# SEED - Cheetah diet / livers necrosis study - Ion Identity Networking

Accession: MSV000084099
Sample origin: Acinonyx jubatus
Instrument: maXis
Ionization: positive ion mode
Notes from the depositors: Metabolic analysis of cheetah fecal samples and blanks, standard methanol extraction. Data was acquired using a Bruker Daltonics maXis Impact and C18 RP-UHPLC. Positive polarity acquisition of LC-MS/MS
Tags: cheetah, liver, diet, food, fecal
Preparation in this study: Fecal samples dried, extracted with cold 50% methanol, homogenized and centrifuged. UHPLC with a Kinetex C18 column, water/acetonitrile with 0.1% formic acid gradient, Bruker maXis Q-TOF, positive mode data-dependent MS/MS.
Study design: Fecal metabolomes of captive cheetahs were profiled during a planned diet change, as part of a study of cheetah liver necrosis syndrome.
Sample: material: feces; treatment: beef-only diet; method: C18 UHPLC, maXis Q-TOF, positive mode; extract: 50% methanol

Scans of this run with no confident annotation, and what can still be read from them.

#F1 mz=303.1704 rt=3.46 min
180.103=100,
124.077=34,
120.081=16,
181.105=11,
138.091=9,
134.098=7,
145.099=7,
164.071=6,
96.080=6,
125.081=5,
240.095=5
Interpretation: Main product ions: 180.103 C10H14NO2+, 124.077 C7H10NO+, 120.081 C8H10N+. Best ion formula, uncertain: C17H23N2O3+. Confidence 0.53.

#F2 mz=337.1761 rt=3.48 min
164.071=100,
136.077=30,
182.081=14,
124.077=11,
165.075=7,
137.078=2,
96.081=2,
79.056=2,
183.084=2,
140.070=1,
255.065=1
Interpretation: Peaks explained: 164.071 C9H10NO2+, 136.077 C8H10NO+, 124.077 C7H10NO+. Best ion formula, uncertain: C17H25N2O5+. Confidence 0.54.

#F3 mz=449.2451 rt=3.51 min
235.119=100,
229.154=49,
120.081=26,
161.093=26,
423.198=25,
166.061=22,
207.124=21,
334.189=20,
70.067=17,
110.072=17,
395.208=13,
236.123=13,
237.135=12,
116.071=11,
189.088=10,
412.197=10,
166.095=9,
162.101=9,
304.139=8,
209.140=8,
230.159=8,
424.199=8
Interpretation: Probably not a sample metabolite as such: magnesium adduct ion, MgC17H37N4O8+. Confidence 0.81.

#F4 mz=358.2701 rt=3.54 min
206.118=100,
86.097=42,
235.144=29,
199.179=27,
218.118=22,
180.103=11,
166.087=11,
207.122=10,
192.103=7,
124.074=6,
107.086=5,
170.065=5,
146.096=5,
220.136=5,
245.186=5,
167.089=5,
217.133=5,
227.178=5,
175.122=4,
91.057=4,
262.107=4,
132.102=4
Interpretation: Peaks explained: 192.103 C11H14NO2+, 180.103 C10H14NO2+, 166.087 C9H12NO2+, 86.097 C5H12N+. Best ion formula, uncertain: C18H36N3O4+. Much of the strong signal is not assigned to this ion.

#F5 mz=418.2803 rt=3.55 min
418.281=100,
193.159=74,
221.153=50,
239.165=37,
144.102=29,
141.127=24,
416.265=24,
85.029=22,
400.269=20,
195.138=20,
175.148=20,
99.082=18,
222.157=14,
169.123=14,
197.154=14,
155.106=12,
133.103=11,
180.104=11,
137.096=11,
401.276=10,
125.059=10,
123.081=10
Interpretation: Ion C21H40NO7+, likely [M+H]+ of C21H39NO7; structure open. Confidence 0.79.

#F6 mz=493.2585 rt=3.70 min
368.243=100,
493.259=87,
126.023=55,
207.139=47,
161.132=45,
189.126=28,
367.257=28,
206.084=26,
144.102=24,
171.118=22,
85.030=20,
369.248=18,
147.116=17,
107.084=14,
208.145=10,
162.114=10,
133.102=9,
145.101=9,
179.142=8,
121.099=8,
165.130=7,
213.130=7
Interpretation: Low-mass fragments fit 171.118 C13H15+, 133.102 C10H13+, 85.030 C4H5O2+.

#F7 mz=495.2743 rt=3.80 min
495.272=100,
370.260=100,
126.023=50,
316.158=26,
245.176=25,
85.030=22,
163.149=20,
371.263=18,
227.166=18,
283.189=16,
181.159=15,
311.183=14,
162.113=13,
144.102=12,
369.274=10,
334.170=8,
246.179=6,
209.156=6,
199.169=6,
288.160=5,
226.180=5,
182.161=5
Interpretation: Low-mass fragments fit 163.149 C12H19+, 85.030 C4H5O2+.

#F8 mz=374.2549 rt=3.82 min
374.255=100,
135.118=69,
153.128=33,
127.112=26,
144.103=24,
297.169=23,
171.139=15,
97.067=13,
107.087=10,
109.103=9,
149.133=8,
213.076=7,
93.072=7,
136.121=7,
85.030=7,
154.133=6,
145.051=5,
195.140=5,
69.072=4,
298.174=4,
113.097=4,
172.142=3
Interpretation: Ion C19H36NO6+, likely [M+H]+ of C19H35NO6; structure open. Confidence 0.80.
Structure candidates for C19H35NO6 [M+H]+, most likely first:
- CCCCCC(O)C1CCC(CC(=O)OC(CC(=O)[O-])C[N+](C)(C)C)O1 (in silico): 12%
- other: 88%

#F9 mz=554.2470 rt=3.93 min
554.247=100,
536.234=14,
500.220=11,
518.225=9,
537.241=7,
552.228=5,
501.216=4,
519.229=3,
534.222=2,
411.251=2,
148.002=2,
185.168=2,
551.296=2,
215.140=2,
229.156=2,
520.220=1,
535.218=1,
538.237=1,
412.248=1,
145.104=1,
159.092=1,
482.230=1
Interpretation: Precursor loses 2 H2O to 518.225. Low-mass fragments fit 159.092 C10H11N2+.

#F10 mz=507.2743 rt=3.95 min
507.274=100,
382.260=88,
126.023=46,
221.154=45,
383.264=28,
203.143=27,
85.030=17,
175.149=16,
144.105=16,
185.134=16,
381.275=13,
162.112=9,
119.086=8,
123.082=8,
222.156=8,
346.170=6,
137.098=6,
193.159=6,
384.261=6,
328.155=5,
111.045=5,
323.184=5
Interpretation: Fragment formulas: 382.260 C21H36NO5+, 221.154 C14H21O2+, 203.143 C14H19O+, 185.134 C14H17+, 175.149 C13H19+, 126.023 C2H8NO3S+. Best ion formula, uncertain: C23H43N2O8S+. Confidence 0.51.

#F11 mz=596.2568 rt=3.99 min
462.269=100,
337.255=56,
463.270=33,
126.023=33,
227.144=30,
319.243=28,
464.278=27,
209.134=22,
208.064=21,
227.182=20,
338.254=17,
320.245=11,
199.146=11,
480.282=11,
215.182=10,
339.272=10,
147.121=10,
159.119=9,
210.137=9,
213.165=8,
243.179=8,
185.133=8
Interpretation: Tentatively 3-Sulfocholyltaurine, CC(CCC(=O)NCCS(=O)(=O)O)C1CCC2C3C(O)CC4CC(OS(=O)(=O)O)CCC4(C)C3CC(O)C12C or a related isomer (C26H45NO10S2, [M+H]+). Class: Steroids and steroid derivatives. Confidence 0.52.
Structure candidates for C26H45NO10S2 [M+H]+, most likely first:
- 3-Sulfocholyltaurine, CC(CCC(=O)NCCS(=O)(=O)O)C1CCC2C3C(O)CC4CC(OS(=O)(=O)O)CCC4(C)C3CC(O)C12C: 40%
- CC(CCC(=O)NCCS(=O)(=O)O)C1CCC2C3C(OS(=O)(=O)O)CC4CC(O)CCC4(C)C3CC(O)C12C: 13%
- CC(CCC(=O)NCCS(=O)(=O)O)C1CCC2C3C(OS(=O)(=O)O)C(O)C4CC(O)CCC4(C)C3CCC12C: 6%
- other: 41%

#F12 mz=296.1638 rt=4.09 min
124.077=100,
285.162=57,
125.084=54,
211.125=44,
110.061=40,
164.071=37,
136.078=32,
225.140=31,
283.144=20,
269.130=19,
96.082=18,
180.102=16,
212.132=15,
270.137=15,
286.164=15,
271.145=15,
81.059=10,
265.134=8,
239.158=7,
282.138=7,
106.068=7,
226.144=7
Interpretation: Low-mass fragments fit 136.078 C8H10NO+, 96.082 C6H10N+. Commonly read as 136.078 (tyrosine immonium), though other structures fit.

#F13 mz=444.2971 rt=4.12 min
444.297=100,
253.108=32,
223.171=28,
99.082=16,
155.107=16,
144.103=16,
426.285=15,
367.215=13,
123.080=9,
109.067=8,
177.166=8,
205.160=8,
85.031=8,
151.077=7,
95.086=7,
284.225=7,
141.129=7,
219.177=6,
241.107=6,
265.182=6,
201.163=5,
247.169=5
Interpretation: Main product ions: 223.171 C14H23O2+, 99.082 C6H11O+. Best ion formula, uncertain: C23H42NO7+. Confidence 0.59.

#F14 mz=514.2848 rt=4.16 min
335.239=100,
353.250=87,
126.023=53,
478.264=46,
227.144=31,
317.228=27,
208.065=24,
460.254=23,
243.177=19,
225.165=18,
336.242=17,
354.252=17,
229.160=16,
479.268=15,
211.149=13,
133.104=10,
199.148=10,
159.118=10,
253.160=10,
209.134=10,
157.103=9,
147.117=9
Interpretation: Precursor loses 2 H2O to 478.264, 3 H2O to 460.254. Main product ions: 478.264 C26H40NO5S+, 353.250 C24H33O2+, 335.239 C24H31O+, 317.228 C24H29+, 227.144 C16H19O+, 126.023 C2H8NO3S+. Tentatively 7-oxo-taurodeoxycholate, CC(CCC(=O)NCCS(=O)(=O)O)C1CCC2C3C(=O)CC4CC(O)CCC4(C)C3CC(O)C12C (C26H43NO7S, [M+H]+). Confidence 0.68.
Structure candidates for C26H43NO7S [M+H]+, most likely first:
- 7-oxo-taurodeoxycholate, CC(CCC(=O)NCCS(=O)(=O)O)C1CCC2C3C(=O)CC4CC(O)CCC4(C)C3CC(O)C12C: 68%
- other: 32%

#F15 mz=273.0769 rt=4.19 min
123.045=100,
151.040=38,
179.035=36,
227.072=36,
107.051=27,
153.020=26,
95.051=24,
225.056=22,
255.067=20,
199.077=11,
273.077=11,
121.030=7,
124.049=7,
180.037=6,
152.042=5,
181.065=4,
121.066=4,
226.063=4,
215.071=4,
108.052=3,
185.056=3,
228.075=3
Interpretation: Precursor loses H2O to 255.067, CH2O2 to 227.072, C2H2O3 to 199.077. Peaks explained: 227.072 C14H11O3+, 179.035 C9H7O4+, 151.040 C8H7O3+, 123.045 C7H7O2+. Tentatively BIDD:ER0071, O=C1c2c(O)cc(O)cc2OCC1c1ccc(O)cc1 (C15H12O5, [M+H]+). Class: Isoflavonoids. Confidence 0.51.
Structure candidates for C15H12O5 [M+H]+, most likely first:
- BIDD:ER0071, O=C1c2c(O)cc(O)cc2OCC1c1ccc(O)cc1: 51%
- 6-Hydroxydihydrodaidzein, O=C1c2cc(O)c(O)cc2OCC1c1ccc(O)cc1: 18%
- 8-Hydroxydihydrodaidzein, O=C1c2ccc(O)c(O)c2OCC1c1ccc(O)cc1: 5%
- 7,8-dihydroxy-3-(4-hydroxyphenyl)-3,4-dihydrochromen-2-one, O=C1Oc2c(ccc(O)c2O)CC1c1ccc(O)cc1: 4%
- other: 22%

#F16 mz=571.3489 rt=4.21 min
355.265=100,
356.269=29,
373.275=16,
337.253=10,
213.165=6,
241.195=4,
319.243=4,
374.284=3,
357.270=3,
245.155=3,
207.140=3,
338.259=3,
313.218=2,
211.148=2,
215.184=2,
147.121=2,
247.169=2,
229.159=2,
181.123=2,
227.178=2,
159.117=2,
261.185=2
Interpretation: Fragments: 373.275 C24H37O3+, 241.195 C18H25+, 213.165 C16H21+. Composition C30H51O10+; not identified further. Much of the strong signal is not assigned to this ion.

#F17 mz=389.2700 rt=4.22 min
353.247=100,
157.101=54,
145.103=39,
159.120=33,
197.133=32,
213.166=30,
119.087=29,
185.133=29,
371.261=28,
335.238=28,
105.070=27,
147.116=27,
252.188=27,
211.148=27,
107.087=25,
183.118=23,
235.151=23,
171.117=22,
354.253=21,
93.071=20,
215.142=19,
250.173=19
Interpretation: Precursor loses H2O to 371.261, 3 H2O to 335.238. Main product ions: 353.247 C24H33O2+, 213.166 C16H21+, 197.133 C15H17+, 185.133 C14H17+, 145.103 C11H13+, 119.087 C9H11+. Tentatively 1beta-Hydroxycholic acid, CC(CCC(=O)O)C1CCC2C3C(O)CC4CC(O)CC(O)C4(C)C3CC(O)C12C or a related isomer (C24H40O6, [M+H-2H2O]+). Confidence 0.57.

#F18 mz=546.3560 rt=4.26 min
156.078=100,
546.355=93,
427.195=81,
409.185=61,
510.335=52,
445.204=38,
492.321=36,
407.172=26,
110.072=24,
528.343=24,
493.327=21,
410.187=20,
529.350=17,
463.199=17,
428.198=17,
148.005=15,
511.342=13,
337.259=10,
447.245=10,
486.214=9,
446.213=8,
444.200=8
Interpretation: Precursor loses 2 H2O to 510.335. Composition C30H48N3O6+; not identified further. This scan alone may not settle the call.

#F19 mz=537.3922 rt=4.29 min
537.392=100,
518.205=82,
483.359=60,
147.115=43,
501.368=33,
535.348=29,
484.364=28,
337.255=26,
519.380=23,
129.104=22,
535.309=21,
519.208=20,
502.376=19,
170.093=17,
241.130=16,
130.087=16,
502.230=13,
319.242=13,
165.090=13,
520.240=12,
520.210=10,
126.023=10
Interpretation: Composition C30H53N2O6+; not identified further. This scan alone may not settle the call.

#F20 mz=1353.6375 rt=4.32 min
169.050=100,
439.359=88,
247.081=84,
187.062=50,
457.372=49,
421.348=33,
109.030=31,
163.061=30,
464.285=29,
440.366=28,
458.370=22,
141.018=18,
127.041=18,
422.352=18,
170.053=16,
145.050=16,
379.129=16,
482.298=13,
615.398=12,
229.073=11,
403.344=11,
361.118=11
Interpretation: Peaks explained: 457.372 C30H49O3+, 439.359 C30H47O2+, 421.348 C30H45O+, 247.081 C10H15O7+, 187.062 C8H11O5+, 169.050 C8H9O4+. Best ion formula, uncertain: C63H101O31+. Confidence 0.89.

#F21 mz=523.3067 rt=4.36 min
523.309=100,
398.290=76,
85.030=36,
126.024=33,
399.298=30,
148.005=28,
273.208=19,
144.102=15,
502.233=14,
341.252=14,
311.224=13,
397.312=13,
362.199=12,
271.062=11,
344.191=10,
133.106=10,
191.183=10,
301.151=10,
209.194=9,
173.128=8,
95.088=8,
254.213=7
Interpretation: Ion C24H47N2O8S+, likely [M+H]+ of C24H46N2O8S; structure open. This scan alone may not settle the call. Confidence 0.87.
Structure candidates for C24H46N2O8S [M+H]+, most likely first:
- C[N+](C)(C)CC(CC(=O)[O-])OC(=O)CCCCCCCCCCCCCC(=O)NCCS(=O)(=O)O (in silico): 18%
- other: 82%

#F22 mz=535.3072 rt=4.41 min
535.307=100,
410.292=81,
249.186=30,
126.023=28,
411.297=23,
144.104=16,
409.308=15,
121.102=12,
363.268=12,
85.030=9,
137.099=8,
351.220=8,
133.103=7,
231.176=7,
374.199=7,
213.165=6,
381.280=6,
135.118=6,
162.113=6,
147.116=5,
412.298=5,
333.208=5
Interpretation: Peaks explained: 410.292 C23H40NO5+, 249.186 C16H25O2+, 144.104 C7H14NO2+, 126.023 C2H8NO3S+. Ion C25H47N2O8S+, likely [M+H]+ of C25H46N2O8S; structure open. Confidence 0.81.
Structure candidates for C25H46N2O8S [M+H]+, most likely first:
- C[N+](C)(C)CC(CC(=O)[O-])OC(=O)CCCCCCCC=CCCCCCC(=O)NCCS(=O)(=O)O (in silico): 22%
- other: 78%
